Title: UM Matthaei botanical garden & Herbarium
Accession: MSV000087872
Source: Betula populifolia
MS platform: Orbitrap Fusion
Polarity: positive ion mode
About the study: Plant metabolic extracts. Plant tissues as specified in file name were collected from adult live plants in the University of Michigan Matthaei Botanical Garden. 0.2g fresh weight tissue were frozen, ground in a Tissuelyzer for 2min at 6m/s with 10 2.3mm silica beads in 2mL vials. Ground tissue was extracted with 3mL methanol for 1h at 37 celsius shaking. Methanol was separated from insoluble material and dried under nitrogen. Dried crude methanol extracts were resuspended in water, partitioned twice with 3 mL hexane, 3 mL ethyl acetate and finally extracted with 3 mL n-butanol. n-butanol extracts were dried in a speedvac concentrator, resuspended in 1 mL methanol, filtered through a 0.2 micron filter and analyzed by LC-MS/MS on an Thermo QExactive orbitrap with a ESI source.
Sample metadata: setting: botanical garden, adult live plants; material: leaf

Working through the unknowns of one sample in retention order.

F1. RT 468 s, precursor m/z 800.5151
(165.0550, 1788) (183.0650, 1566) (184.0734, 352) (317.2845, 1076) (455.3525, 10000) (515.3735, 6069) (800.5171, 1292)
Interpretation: Best ion formula, uncertain: C42H74NO13+. A better scan would help confirm this.
Peak formulas, by exact mass: 800.5171: precursor; 515.3735: C32H51O5+; 455.3525: C30H47O3+; 317.2845: C22H37O+; 183.0650: C9H11O4+; 165.0550: C9H9O3+

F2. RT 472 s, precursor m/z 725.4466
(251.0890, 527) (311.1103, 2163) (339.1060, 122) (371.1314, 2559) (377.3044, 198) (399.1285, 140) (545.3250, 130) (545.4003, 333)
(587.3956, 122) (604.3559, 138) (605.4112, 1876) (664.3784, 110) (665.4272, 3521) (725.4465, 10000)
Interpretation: Best ion formula, uncertain: C38H62N4NaO8+.
Peak formulas, by exact mass: 725.4465: precursor; 665.4272: C36H58N4NaO6+ (loss of C2H4O2); 311.1103: C13H20NaO7+

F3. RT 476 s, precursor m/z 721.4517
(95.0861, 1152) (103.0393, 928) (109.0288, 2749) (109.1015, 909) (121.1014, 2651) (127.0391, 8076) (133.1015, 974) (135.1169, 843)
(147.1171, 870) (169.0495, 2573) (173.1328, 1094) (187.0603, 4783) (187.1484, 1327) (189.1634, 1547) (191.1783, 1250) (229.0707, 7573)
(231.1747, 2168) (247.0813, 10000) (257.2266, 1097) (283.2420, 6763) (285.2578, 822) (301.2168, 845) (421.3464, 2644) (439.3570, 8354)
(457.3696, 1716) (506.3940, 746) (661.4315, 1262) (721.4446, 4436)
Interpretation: Likely formula C40H64O11 ([M+H]+, ion C40H65O11+).
Peak formulas, by exact mass: 661.4315: C38H61O9+ (loss of C2H4O2); 457.3696: C30H49O3+; 439.3570: C30H47O2+; 421.3464: C30H45O+; 301.2168: C20H29O2+; 285.2578: C21H33+; 283.2420: C21H31+; 257.2266: C19H29+; 247.0813: C10H15O7+; 231.1747: C16H23O+; 229.0707: C10H13O6+; 189.1634: C14H21+; 187.1484: C14H19+; 187.0603: C8H11O5+; 173.1328: C13H17+; 169.0495: C8H9O4+; 147.1171: C11H15+; 135.1169: C10H15+; 133.1015: C10H13+; 127.0391: C6H7O3+; 121.1014: C9H13+; 109.1015: C8H13+; 109.0288: C6H5O2+; 103.0393: C4H7O3+; 95.0861: C7H11+

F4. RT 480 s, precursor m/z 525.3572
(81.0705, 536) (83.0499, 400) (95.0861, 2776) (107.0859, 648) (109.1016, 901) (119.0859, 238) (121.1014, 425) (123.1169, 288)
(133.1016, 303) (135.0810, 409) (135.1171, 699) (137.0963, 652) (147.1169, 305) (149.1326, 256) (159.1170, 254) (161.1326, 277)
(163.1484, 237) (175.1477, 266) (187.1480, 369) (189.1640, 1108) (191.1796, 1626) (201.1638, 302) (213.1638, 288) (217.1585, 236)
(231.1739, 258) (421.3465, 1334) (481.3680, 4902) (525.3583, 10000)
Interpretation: Best ion formula, uncertain: C33H49O5+.
Peak formulas, by exact mass: 525.3583: precursor; 481.3680: C32H49O3+ (loss of CO2); 421.3465: C30H45O+; 231.1739: C16H23O+; 217.1585: C15H21O+; 213.1638: C16H21+; 201.1638: C15H21+; 191.1796: C14H23+; 189.1640: C14H21+; 187.1480: C14H19+; 175.1477: C13H19+; 163.1484: C12H19+; 161.1326: C12H17+; 159.1170: C12H15+; 149.1326: C11H17+; 147.1169: C11H15+; 137.0963: C9H13O+; 135.1171: C10H15+; 135.0810: C9H11O+; 133.1016: C10H13+; 123.1169: C9H15+; 121.1014: C9H13+; 119.0859: C9H11+; 109.1016: C8H13+; 107.0859: C8H11+; 95.0861: C7H11+; 83.0499: C5H7O+; 81.0705: C6H9+

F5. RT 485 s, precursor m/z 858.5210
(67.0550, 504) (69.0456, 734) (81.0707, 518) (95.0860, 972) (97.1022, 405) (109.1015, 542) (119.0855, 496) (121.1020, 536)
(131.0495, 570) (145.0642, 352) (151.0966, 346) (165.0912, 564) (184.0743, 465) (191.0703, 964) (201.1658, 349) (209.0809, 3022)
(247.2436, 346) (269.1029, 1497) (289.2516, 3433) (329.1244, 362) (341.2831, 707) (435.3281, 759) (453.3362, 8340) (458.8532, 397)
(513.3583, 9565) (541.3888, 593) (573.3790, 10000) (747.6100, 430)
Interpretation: Best ion formula, uncertain: C44H76NO15+.
Peak formulas, by exact mass: 573.3790: C34H53O7+; 541.3888: C34H53O5+; 513.3583: C32H49O5+; 453.3362: C30H45O3+; 435.3281: C30H43O2+; 341.2831: C24H37O+; 269.1029: C13H17O6+; 209.0809: C11H13O4+; 191.0703: C11H11O3+; 165.0912: C10H13O2+; 131.0495: C9H7O+; 121.1020: C9H13+; 119.0855: C9H11+; 109.1015: C8H13+; 97.1022: C7H13+; 95.0860: C7H11+; 81.0707: C6H9+; 67.0550: C5H7+

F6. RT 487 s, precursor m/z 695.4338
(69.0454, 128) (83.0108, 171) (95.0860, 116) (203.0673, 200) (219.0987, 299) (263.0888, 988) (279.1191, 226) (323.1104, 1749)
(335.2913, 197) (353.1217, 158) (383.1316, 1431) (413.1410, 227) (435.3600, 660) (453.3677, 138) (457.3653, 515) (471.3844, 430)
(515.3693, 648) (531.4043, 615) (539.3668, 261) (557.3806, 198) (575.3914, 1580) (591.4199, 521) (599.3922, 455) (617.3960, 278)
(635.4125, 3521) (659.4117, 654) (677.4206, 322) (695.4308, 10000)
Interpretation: Mass differences fit 2 H2O to 659.4117, C2H4O2 to 635.4125, C6H12O6 to 515.3693.

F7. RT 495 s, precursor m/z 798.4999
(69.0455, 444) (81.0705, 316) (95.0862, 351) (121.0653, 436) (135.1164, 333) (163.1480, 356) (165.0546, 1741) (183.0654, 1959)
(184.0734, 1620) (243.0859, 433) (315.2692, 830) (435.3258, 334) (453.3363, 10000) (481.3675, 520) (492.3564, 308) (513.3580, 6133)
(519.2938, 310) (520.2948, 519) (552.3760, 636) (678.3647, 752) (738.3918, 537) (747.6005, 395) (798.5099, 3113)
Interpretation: Best ion formula, uncertain: C42H72NO13+.
Peak formulas, by exact mass: 798.5099: precursor; 552.3760: C27H54NO10+; 513.3580: C32H49O5+; 481.3675: C32H49O3+; 453.3363: C30H45O3+; 315.2692: C22H35O+; 243.0859: C11H15O6+; 184.0734: C9H12O4+•; 183.0654: C9H11O4+; 165.0546: C9H9O3+; 121.0653: C8H9O+

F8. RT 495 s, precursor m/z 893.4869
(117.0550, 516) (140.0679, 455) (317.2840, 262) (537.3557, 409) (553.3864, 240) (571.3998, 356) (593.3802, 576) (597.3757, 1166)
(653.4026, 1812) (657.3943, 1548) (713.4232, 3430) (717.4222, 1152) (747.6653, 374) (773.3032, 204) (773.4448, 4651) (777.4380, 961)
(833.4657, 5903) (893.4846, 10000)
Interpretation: Best ion formula, uncertain: C45H74NaO16+.
Peak formulas, by exact mass: 893.4846: precursor; 833.4657: C43H70NaO14+ (loss of C2H4O2); 777.4380: C40H66NaO13+; 713.4232: C39H62NaO10+; 653.4026: C37H58NaO8+; 597.3757: C34H54NaO7+; 593.3802: C35H54NaO6+; 553.3864: C33H54NaO5+; 537.3557: C32H50NaO5+; 317.2840: C22H37O+; 117.0550: C5H9O3+

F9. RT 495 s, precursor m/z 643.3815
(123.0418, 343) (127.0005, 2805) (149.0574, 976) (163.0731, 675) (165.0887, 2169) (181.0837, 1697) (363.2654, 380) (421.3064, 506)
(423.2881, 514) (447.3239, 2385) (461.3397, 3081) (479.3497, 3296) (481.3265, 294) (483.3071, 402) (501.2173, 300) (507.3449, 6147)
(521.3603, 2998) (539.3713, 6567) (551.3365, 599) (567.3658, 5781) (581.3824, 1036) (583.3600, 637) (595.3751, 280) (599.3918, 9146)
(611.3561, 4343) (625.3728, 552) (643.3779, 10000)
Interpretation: Mass differences fit CH4O to 611.3561, CO2 to 599.3918. Tentative formulas, best first: C35H56NaO9+, score 0.38.

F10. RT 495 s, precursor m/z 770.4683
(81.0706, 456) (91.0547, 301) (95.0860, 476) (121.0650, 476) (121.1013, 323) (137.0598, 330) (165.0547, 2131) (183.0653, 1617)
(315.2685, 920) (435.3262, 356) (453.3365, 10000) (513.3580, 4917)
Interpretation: Likely formula C40H64O13 ([M+NH4]+, ion C40H68NO13+).
Peak formulas, by exact mass: 513.3580: C32H49O5+; 453.3365: C30H45O3+; 315.2685: C22H35O+; 183.0653: C9H11O4+; 165.0547: C9H9O3+; 121.0650: C8H9O+; 95.0860: C7H11+; 81.0706: C6H9+

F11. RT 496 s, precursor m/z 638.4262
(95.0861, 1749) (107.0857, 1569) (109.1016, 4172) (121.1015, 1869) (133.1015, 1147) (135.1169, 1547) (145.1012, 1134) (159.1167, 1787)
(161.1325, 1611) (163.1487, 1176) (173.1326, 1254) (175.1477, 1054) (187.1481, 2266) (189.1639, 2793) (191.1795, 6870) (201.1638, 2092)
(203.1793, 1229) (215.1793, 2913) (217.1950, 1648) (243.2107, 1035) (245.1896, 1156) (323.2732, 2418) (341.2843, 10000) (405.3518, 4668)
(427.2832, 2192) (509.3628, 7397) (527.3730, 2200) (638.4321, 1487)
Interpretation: Best ion formula, uncertain: C35H60NO9+.
Peak formulas, by exact mass: 638.4321: precursor; 527.3730: C33H51O5+; 509.3628: C33H49O4+; 341.2843: C24H37O+; 323.2732: C24H35+; 245.1896: C17H25O+; 243.2107: C18H27+; 217.1950: C16H25+; 215.1793: C16H23+; 203.1793: C15H23+; 201.1638: C15H21+; 191.1795: C14H23+; 189.1639: C14H21+; 187.1481: C14H19+; 175.1477: C13H19+; 173.1326: C13H17+; 163.1487: C12H19+; 161.1325: C12H17+; 159.1167: C12H15+; 145.1012: C11H13+; 135.1169: C10H15+; 133.1015: C10H13+; 121.1015: C9H13+; 109.1016: C8H13+; 107.0857: C8H11+; 95.0861: C7H11+

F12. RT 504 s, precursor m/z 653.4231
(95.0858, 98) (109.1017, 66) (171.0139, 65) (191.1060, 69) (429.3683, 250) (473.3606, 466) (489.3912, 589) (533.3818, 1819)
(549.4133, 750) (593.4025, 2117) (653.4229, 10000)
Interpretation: Mass differences fit C2H4O2 to 593.4025, C6H12O6 to 473.3606.

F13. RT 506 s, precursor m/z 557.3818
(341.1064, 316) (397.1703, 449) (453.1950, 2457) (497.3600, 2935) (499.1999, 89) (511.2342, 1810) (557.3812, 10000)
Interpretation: The ion is C32H54NaO6+. This ion alone may not settle the call.
